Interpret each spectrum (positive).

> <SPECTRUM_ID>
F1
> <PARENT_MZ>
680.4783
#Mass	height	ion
680.4797	143	C42H67NO4P+ precursor
663.4518	1000	C42H64O4P+ loss of NH3
662.6687	253
634.6404	27
607.3870	256	C38H56O4P+ loss of C4H11N
551.3255	158	C34H48O4P+
495.2667	157	C30H40O4P+
439.2000	25
-> [M+NH4]+ of C42H63O4P; probably Tris(2,4-di-tert-butylphenyl)phosphate, CC(C)(C)c1ccc(OP(=O)(Oc2ccc(C(C)(C)C)cc2C(C)(C)C)Oc2ccc(C(C)(C)C)cc2C(C)(C)C)c(C(C)(C)C)c1 or a near isomer. Likely class: Organic phosphoric acids and derivatives. It comes off at 542 s.
Ranked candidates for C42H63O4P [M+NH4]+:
- Tris(2,4-di-tert-butylphenyl)phosphate, CC(C)(C)c1ccc(OP(=O)(Oc2ccc(C(C)(C)C)cc2C(C)(C)C)Oc2ccc(C(C)(C)C)cc2C(C)(C)C)c(C(C)(C)C)c1: 0.36
- tris(3,5-ditert-butylphenyl) phosphate, CC(C)(C)c1cc(OP(=O)(Oc2cc(C(C)(C)C)cc(C(C)(C)C)c2)Oc2cc(C(C)(C)C)cc(C(C)(C)C)c2)cc(C(C)(C)C)c1: 0.04
- none of these: 0.60

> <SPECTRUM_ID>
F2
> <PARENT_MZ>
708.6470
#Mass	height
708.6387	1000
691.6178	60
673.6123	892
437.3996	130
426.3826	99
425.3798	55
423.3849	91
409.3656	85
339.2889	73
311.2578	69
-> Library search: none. Formula candidates: C44H86NO5+ (score 0.87, explains 60%). Under C44H86NO5+: fragments: 673.6123 C44H81O4+, 437.3996 C28H53O3+, 423.3849 C27H51O3+, 409.3656 C26H49O3+, 339.2889 C21H39O3+, 311.2578 C19H35O3+. It comes off at 549 s.

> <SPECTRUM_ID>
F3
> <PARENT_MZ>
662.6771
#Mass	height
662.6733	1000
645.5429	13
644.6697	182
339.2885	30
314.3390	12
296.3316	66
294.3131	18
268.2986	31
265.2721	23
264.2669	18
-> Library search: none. Formula candidates: C44H88NO2+ (score 0.89, explains 50%). Under C44H88NO2+: fragments: 644.6697 C44H86NO+, 296.3316 C20H42N+, 268.2986 C18H38N+, 264.2669 C18H34N+. It comes off at 559 s.

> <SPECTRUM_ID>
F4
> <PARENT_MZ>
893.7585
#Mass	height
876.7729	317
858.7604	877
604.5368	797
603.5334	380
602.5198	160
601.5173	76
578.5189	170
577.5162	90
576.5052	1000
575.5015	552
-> Best ion formula, uncertain: C56H102NaO6+. It comes off at 565 s.

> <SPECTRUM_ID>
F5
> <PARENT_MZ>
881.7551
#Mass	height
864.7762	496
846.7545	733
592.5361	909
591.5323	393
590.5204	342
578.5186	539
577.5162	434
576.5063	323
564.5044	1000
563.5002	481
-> Best ion formula, uncertain: C55H102NaO6+. Another ion of the same compound would help confirm this. It comes off at 571 s.

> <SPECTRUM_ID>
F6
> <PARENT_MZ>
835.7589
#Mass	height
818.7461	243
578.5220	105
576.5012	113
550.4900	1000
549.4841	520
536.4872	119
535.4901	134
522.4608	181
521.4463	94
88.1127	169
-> Best ion formula, uncertain: C52H100NO6+. What was isolated is the M+1 isotope of that ion. It comes off at 575 s.

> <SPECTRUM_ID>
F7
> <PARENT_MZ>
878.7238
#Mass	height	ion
796.6547	274
609.4896	432	C40H65O4+
605.5271	716
603.5372	428	C40H70NNaO+•
591.5264	457
579.5085	563	C38H68NaO2+
577.5129	485	C35H70NaO4+
575.5015	567
563.5031	274
533.4510	1000	C32H62NaO4+
-> Best ion formula, uncertain: C54H97NNaO6+. Another ion of the same compound would help confirm this. It comes off at 586 s.

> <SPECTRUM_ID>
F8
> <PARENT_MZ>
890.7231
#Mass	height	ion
873.7523	415
621.4837	261	C41H65O4+
619.4769	124	C37H65NO6+•
617.5106	358	C39H69O5+
603.5305	1000
591.4977	824	C37H67O5+
577.5172	903	C37H69O4+
575.5013	212	C37H67O4+
573.4876	133	C37H65O4+
545.4556	396	C35H61O4+
-> The ion is C57H96NO6+. It comes off at 586 s.

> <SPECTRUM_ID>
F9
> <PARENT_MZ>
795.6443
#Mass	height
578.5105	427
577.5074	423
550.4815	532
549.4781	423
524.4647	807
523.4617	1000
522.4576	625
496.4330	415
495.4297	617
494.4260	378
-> The ion is C49H88NaO6+. Another ion of the same compound would help confirm this. It comes off at 588 s.

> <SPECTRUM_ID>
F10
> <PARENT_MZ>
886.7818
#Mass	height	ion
869.7186	429
851.7089	178
613.4806	72
603.5334	139	C39H71O4+
601.5168	189	C39H69O4+
587.4683	126	C37H63O5+
577.5172	1000	C37H69O4+
575.5023	255	C37H67O4+
573.4797	389
88.1132	153
-> The ion is C56H104NO6+. Likely class: Glycerolipids. A better scan would help confirm this. It comes off at 589 s.

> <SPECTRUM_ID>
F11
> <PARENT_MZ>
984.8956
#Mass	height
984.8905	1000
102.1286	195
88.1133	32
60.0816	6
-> Best ion formula, uncertain: C63H118NO6+. A better scan would help confirm this. It comes off at 630 s.

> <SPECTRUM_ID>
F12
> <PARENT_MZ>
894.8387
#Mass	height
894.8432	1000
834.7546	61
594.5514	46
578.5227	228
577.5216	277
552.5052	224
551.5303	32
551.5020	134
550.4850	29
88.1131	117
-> Best ion formula, uncertain: C56H110NO6+. What was isolated is the M+2 isotope of that ion. It comes off at 633 s.

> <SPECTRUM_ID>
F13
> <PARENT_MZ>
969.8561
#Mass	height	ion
969.8630	1000	C61H113N2O6+ precursor
952.8322	102	C61H110NO6+ loss of NH3
934.8231	16	C61H108NO5+ loss of H2O + NH3
684.6035	13
670.5846	145
669.5775	67
618.5566	13
604.5299	68	C38H70NO4+
603.5344	33	C39H71O4+
59.0626	15
-> Best ion formula, uncertain: C61H113N2O6+. Another ion of the same compound would help confirm this. It comes off at 644 s.

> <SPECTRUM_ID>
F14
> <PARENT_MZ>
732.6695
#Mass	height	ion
732.6657	228	C50H86NO2+ precursor
715.6252	44
383.3646	23
369.3502	1000	C27H45+
184.0733	148
149.1318	25
-> A weak lead: CE 23:4, C50H82O2, [M+NH4]+. It comes off at 656 s.

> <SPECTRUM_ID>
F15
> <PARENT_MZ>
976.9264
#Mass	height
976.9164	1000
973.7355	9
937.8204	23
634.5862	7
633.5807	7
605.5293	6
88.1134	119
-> Best ion formula, uncertain: C62H122NO6+. It comes off at 662 s.

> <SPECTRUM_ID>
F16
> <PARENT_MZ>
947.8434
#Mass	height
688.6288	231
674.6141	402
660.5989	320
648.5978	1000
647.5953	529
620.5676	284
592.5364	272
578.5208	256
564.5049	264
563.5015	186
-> Best ion formula, uncertain: C63H111O5+. It comes off at 667 s.

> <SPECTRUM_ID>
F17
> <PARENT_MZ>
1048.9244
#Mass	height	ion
1048.9241	1000	C68H122NO6+ precursor
1031.9055	81
1015.8685	17
990.8491	86	C64H112NO6+ loss of C4H10
966.8573	104
963.8311	64	C63H111O6+ loss of C5H11N
749.6419	16	C50H85O4+
725.6427	28	C48H85O4+
713.6479	26	C50H83NO+•
697.6174	15
-> Best ion formula, uncertain: C68H122NO6+. Likely class: Glycerolipids. It comes off at 671 s.

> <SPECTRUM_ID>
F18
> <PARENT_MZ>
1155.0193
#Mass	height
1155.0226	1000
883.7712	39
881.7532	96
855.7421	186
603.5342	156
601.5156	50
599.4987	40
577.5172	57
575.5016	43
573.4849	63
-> Best ion formula, uncertain: C73H136NO8+. A better scan would help confirm this. It comes off at 676 s.

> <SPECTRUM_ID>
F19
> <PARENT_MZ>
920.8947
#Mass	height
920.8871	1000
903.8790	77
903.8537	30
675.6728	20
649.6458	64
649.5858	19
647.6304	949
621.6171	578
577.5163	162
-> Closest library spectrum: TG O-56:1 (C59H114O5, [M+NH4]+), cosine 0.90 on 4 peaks; too weak to name it. No confident formula. It comes off at 706 s.

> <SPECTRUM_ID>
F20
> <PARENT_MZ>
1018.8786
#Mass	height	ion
1001.9346	57
747.7105	26
745.6969	29
719.6801	1000
718.6768	809
717.6727	240	C47H89O4+
691.6501	37
605.5396	391	C38H71NO4+•
604.5361	506
603.5317	214	C39H71O4+
-> Best ion formula, uncertain: C66H116NO6+. It comes off at 713 s.

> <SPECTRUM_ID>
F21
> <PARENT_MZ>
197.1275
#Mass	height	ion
197.1269	1000	C10H17N2O2+ precursor
155.9792	197
155.1167	155
155.0820	322	C7H11N2O2+ loss of C3H6
151.1118	106
139.0755	68	C8H11O2+ loss of C2H6N2
114.9496	80
113.9529	120
113.0349	433	C4H5N2O2+ loss of C6H12
88.1161	86
-> Best ion formula, uncertain: C10H17N2O2+. The call may need more than this one scan. It comes off at 715 s.

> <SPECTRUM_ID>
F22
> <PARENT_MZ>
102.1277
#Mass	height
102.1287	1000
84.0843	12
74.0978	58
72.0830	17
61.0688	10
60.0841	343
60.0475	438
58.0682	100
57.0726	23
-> Best ion formula, uncertain: C6H16N+. It comes off at 722 s.

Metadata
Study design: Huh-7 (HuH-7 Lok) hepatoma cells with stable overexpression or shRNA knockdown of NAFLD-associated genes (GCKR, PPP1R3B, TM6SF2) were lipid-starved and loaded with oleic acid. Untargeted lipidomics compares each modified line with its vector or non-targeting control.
Run type: pooled QC
Method: positive mode QTOF lipidomics
Study: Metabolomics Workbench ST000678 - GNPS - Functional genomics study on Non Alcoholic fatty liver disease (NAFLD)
